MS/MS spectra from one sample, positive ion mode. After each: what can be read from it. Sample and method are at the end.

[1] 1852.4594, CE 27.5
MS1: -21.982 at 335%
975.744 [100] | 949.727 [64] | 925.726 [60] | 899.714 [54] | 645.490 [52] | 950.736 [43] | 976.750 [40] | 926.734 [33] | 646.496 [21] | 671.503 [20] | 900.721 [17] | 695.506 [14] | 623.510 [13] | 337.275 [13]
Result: Best ion formula, uncertain: C120H196NaO12+. This ion alone may not settle the call. Much of the strong signal is not assigned to this ion. Retention time: 19.6 min.

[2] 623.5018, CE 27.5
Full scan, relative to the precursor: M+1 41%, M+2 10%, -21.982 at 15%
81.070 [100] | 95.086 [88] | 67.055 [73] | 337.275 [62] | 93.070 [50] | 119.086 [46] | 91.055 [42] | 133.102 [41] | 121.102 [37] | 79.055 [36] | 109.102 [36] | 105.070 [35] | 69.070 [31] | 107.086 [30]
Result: Best ion formula, uncertain: C41H67O4+. Retention time: 19.6 min.
Annotated peaks: 337.275 = C21H37O3+ | 133.102 = C10H13+ | 121.102 = C9H13+ | 119.086 = C9H11+ | 109.102 = C8H13+ | 107.086 = C8H11+ | 105.070 = C8H9+ | 95.086 = C7H11+ | 93.070 = C7H9+ | 91.055 = C7H7+ | 81.070 = C6H9+ | 79.055 = C6H7+ | 69.070 = C5H9+ | 67.055 = C5H7+

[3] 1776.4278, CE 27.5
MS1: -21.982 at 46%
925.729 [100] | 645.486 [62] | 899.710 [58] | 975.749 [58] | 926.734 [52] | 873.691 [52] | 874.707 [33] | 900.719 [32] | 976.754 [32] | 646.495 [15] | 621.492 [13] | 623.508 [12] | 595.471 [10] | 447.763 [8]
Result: Composition C114H192NaO12+; not identified further. This ion alone may not settle the call. Much of the strong signal is not assigned to this ion. Retention time: 19.6 min.

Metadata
Organism or sample type: Mus musculus
MS platform: Thermo Q Exactive Orbitrap
Study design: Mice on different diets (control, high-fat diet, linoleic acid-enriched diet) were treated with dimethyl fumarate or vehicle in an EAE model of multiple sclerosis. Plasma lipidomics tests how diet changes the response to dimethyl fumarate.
Medium: high-fat diet
Material: blood plasma
Treatment: dimethyl fumarate
Sample metadata: sample source: Plasma; chromatography: Reversed phase; Thermo Acclaim C30 (150 x 2.1mm,3um)
Study: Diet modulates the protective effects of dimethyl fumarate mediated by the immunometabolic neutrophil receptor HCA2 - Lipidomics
